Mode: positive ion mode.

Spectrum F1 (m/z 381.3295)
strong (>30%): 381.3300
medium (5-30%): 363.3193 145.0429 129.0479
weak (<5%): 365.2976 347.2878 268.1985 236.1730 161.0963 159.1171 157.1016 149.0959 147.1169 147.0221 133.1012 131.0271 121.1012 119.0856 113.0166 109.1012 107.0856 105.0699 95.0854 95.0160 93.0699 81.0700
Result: By mass alone: 147.1169 C11H15+, 119.0856 C9H11+, 109.1012 C8H13+, 107.0856 C8H11+, 95.0854 C7H11+, 93.0699 C7H9+, 81.0700 C6H9+. Retention 10.5 min.

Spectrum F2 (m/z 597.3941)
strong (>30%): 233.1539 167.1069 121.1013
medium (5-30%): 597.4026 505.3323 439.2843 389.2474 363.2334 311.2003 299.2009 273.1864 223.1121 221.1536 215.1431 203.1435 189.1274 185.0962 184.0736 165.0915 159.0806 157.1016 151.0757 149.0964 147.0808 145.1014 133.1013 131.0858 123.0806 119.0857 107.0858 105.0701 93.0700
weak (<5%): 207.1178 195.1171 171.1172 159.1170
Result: By mass alone: 167.1069 C10H15O2+, 165.0915 C10H13O2+, 151.0757 C9H11O2+, 149.0964 C10H13O+, 131.0858 C10H11+, 123.0806 C8H11O+, 121.1013 C9H13+, 119.0857 C9H11+, 107.0858 C8H11+, 105.0701 C8H9+, 93.0700 C7H9+. Retention 10.5 min.

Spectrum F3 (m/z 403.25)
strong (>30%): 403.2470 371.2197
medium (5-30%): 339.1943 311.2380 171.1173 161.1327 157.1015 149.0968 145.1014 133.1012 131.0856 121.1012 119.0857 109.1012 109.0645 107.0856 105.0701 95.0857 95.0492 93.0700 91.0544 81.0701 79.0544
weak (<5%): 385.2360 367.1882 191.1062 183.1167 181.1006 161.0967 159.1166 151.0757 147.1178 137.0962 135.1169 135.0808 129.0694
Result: By mass alone: 171.1173 C13H15+, 161.1327 C12H17+, 159.1166 C12H15+, 151.0757 C9H11O2+, 149.0968 C10H13O+, 137.0962 C9H13O+, 135.1169 C10H15+, 135.0808 C9H11O+, 131.0856 C10H11+, 129.0694 C10H9+, 121.1012 C9H13+, 119.0857 C9H11+, 109.1012 C8H13+, 109.0645 C7H9O+, 107.0856 C8H11+, 105.0701 C8H9+, 95.0857 C7H11+, 95.0492 C6H7O+, 93.0700 C7H9+, 91.0544 C7H7+, 81.0701 C6H9+, 79.0544 C6H7+. Retention 10.5 min.

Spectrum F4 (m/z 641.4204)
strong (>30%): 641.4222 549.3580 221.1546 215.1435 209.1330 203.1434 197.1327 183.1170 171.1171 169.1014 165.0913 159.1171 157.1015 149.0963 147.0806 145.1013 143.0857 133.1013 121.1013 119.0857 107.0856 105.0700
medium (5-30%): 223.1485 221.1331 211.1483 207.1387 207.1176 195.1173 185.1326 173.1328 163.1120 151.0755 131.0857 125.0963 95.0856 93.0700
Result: By mass alone: 173.1328 C13H17+, 171.1171 C13H15+, 169.1014 C13H13+, 165.0913 C10H13O2+, 163.1120 C11H15O+, 159.1171 C12H15+, 149.0963 C10H13O+, 143.0857 C11H11+, 131.0857 C10H11+, 125.0963 C8H13O+, 121.1013 C9H13+, 119.0857 C9H11+, 107.0856 C8H11+, 105.0700 C8H9+, 95.0856 C7H11+, 93.0700 C7H9+. Retention 10.4 min.

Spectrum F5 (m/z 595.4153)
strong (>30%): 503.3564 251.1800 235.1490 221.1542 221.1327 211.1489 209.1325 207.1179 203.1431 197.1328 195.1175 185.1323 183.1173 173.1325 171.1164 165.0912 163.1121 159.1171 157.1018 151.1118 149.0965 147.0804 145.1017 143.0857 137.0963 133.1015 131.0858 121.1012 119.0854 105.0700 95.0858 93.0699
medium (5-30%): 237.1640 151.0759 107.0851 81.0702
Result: By mass alone: 173.1325 C13H17+, 171.1164 C13H15+, 165.0912 C10H13O2+, 163.1121 C11H15O+, 159.1171 C12H15+, 151.1118 C10H15O+, 151.0759 C9H11O2+, 149.0965 C10H13O+, 143.0857 C11H11+, 137.0963 C9H13O+, 131.0858 C10H11+, 121.1012 C9H13+, 119.0854 C9H11+, 107.0851 C8H11+, 105.0700 C8H9+, 95.0858 C7H11+, 93.0699 C7H9+, 81.0702 C6H9+. Retention 10.6 min.

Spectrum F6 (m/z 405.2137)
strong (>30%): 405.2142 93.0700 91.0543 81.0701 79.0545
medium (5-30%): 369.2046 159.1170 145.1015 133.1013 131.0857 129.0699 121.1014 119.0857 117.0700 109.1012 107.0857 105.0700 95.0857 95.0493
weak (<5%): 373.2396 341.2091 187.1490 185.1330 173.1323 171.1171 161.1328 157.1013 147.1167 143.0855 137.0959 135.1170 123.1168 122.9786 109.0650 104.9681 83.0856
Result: By mass alone: 173.1323 C13H17+, 171.1171 C13H15+, 159.1170 C12H15+, 147.1167 C11H15+, 143.0855 C11H11+, 131.0857 C10H11+, 129.0699 C10H9+, 121.1014 C9H13+, 119.0857 C9H11+, 117.0700 C9H9+, 109.1012 C8H13+, 107.0857 C8H11+, 105.0700 C8H9+, 95.0857 C7H11+, 95.0493 C6H7O+, 93.0700 C7H9+, 91.0543 C7H7+, 83.0856 C6H11+, 81.0701 C6H9+, 79.0545 C6H7+. Retention 10.5 min.

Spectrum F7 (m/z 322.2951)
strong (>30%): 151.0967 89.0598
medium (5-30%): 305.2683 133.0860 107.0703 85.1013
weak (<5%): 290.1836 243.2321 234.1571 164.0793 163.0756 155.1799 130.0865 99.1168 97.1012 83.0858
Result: By mass alone: 151.0967 C6H15O4+, 107.0703 C4H11O3+, 89.0598 C4H9O2+, 85.1013 C6H13+. Retention 10.7 min.

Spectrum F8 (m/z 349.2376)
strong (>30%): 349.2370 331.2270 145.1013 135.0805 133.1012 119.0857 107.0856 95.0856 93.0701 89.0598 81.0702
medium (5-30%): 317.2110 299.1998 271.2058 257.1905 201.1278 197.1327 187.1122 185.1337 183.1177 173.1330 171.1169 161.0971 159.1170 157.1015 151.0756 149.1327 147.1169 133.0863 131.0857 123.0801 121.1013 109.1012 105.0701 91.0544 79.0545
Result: By mass alone: 173.1330 C13H17+, 171.1169 C13H15+, 159.1170 C12H15+, 151.0756 C9H11O2+, 149.1327 C11H17+, 147.1169 C11H15+, 135.0805 C9H11O+, 131.0857 C10H11+, 121.1013 C9H13+, 119.0857 C9H11+, 109.1012 C8H13+, 107.0856 C8H11+, 105.0701 C8H9+, 95.0856 C7H11+, 93.0701 C7H9+, 91.0544 C7H7+, 89.0598 C4H9O2+, 81.0702 C6H9+, 79.0545 C6H7+. Retention 10.5 min.

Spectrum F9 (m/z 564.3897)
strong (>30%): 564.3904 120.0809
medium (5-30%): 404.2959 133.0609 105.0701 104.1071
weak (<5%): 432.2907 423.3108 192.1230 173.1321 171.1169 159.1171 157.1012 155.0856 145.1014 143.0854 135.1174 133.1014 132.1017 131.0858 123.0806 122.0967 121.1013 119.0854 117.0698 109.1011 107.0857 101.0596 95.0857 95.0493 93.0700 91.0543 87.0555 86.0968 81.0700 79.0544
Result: By mass alone: 132.1017 C6H14NO2+, 131.0858 C10H11+, 122.0967 C8H12N+, 120.0809 C8H10N+, 119.0854 C9H11+, 117.0698 C9H9+, 107.0857 C8H11+, 105.0701 C8H9+, 104.1071 C5H14NO+, 95.0857 C7H11+, 93.0700 C7H9+, 91.0543 C7H7+, 87.0555 C3H7N2O+, 81.0700 C6H9+, 79.0544 C6H7+. Retention 10.5 min.

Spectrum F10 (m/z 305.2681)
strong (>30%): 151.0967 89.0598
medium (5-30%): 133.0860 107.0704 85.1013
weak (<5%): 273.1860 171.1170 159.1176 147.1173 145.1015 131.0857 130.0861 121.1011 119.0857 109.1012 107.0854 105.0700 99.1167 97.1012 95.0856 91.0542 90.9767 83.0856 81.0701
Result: By mass alone: 151.0967 C6H15O4+, 107.0704 C4H11O3+, 89.0598 C4H9O2+, 85.1013 C6H13+. Retention 10.7 min.

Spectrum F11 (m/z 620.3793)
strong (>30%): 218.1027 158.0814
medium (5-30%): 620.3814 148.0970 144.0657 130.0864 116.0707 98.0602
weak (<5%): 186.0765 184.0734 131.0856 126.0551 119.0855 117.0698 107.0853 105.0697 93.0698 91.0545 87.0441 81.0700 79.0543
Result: By mass alone: 158.0814 C7H12NO3+, 148.0970 C6H14NO3+, 144.0657 C6H10NO3+, 130.0864 C6H12NO2+, 116.0707 C5H10NO2+, 98.0602 C5H8NO+. Retention 10.5 min.

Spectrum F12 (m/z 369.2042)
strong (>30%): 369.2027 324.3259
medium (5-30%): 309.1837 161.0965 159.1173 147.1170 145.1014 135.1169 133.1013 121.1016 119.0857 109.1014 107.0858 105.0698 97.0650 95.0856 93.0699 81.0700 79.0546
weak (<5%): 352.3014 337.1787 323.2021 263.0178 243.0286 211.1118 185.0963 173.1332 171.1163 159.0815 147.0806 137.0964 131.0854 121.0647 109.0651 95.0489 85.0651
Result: By mass alone: 173.1332 C13H17+, 171.1163 C13H15+, 159.1173 C12H15+, 147.1170 C11H15+, 137.0964 C9H13O+, 135.1169 C10H15+, 131.0854 C10H11+, 121.1016 C9H13+, 119.0857 C9H11+, 109.1014 C8H13+, 109.0651 C7H9O+, 107.0858 C8H11+, 105.0698 C8H9+, 97.0650 C6H9O+, 95.0856 C7H11+, 95.0489 C6H7O+, 93.0699 C7H9+, 85.0651 C5H9O+, 81.0700 C6H9+, 79.0546 C6H7+. Retention 10.6 min.

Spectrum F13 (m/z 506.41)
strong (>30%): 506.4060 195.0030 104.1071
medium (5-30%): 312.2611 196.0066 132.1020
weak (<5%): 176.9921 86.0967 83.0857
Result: By mass alone: 132.1020 C6H14NO2+, 104.1071 C5H14NO+. Retention 10.5 min.

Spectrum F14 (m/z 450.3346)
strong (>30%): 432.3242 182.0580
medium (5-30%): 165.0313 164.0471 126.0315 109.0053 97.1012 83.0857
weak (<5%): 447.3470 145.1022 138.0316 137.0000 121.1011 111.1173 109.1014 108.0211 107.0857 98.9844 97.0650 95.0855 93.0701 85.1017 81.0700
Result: By mass alone: 97.1012 C7H13+, 83.0857 C6H11+. Retention 10.6 min.

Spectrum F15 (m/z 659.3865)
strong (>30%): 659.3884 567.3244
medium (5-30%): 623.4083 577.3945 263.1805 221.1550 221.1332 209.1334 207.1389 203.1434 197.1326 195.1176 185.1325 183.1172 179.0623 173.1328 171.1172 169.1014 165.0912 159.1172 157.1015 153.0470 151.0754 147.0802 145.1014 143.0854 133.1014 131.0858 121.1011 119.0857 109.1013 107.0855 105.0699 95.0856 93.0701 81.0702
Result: By mass alone: 173.1328 C13H17+, 171.1172 C13H15+, 169.1014 C13H13+, 159.1172 C12H15+, 143.0854 C11H11+, 131.0858 C10H11+, 121.1011 C9H13+, 119.0857 C9H11+, 109.1013 C8H13+, 107.0855 C8H11+, 105.0699 C8H9+, 95.0856 C7H11+, 93.0701 C7H9+, 81.0702 C6H9+. Retention 10.6 min.

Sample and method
Source given for the study: environmental samples
Instrument: Q Exactive
Extract: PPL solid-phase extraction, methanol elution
Latitude and longitude as deposited: 34.85 N, 121.41 W
Method: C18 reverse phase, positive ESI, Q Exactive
Material: seawater dissolved organic matter
Study: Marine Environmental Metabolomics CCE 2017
